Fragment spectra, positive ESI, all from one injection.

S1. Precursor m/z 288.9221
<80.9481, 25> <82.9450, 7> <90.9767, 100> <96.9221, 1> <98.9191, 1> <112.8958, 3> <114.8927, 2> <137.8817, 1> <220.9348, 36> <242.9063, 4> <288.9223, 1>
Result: Reads as inorganic or metal-containing ion. It comes off at 0.6 min.

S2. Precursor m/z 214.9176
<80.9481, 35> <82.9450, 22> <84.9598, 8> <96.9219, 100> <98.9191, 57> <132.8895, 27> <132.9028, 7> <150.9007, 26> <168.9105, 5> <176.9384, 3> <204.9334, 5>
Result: Reads as inorganic or metal-containing ion. It comes off at 0.6 min.

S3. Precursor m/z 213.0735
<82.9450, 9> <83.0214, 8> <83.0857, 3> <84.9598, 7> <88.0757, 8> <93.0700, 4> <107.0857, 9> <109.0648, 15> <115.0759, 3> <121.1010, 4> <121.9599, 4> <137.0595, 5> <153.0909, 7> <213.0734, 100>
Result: Low-mass fragments fit 115.0759 C6H11O2+, 83.0857 C6H11+. It comes off at 3.4 min.

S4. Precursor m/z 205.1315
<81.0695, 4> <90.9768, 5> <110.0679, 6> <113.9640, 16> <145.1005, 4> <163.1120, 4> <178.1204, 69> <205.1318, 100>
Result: Best ion formula, uncertain: C10H18N2NaO+. A better scan would help confirm this. It comes off at 5.8 min.
Annotated peaks: 81.0695 = C6H9+ loss of C4H9N2NaO | 178.1204 = C9H17NNaO+ loss of HCN | 205.1318 = precursor

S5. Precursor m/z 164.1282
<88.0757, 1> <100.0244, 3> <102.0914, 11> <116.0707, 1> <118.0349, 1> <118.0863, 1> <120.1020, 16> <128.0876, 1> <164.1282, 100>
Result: Likely tris(2-hydroxyethyl)-methylazanium, C[N+](CCO)(CCO)CCO (C7H18NO3, [M]+). Class: Organonitrogen compounds. It comes off at 0.7 min.
Annotated peaks: 88.0757 = C4H10NO+ loss of C3H8O2 | 102.0914 = C5H12NO+ loss of C2H6O2 | 116.0707 = C5H10NO2+ loss of C2H8O | 118.0863 = C5H12NO2+ loss of C2H6O | 120.1020 = C5H14NO2+ loss of C2H4O | 164.1282 = precursor
Chance of each structure for C7H18NO3 [M]+: tris(2-hydroxyethyl)-methylazanium, C[N+](CCO)(CCO)CCO, p=0.71 | other, p=0.29

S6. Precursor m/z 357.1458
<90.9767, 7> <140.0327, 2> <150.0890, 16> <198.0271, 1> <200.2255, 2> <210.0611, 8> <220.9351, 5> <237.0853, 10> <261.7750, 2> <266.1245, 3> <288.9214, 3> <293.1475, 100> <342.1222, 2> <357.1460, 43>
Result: Best ion formula, uncertain: C14H26N2NaO5S+. It comes off at 4.1 min.
Annotated peaks: 150.0890 = C7H13NNaO+ | 237.0853 = C9H14N2NaO4+ loss of C5H12OS | 293.1475 = C13H22N2NaO4+ loss of CH4OS | 357.1460 = precursor

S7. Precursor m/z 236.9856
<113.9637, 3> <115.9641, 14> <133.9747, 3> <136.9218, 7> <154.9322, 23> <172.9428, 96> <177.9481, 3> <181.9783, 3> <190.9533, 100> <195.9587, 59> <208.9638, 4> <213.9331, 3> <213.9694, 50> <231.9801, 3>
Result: Reads as inorganic or metal-containing ion. It comes off at 0.8 min.

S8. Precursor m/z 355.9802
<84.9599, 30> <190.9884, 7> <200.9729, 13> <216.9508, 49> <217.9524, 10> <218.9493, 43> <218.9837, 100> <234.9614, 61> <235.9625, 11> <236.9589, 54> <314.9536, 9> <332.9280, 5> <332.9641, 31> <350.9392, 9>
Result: Reads as inorganic or metal-containing ion. It comes off at 0.6 min.

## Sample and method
Organism listed for the study: Coral
Acquired on: Q Exactive
Project: Coral Organelles
Keywords: Coral, non-targted metabolomics
Accession: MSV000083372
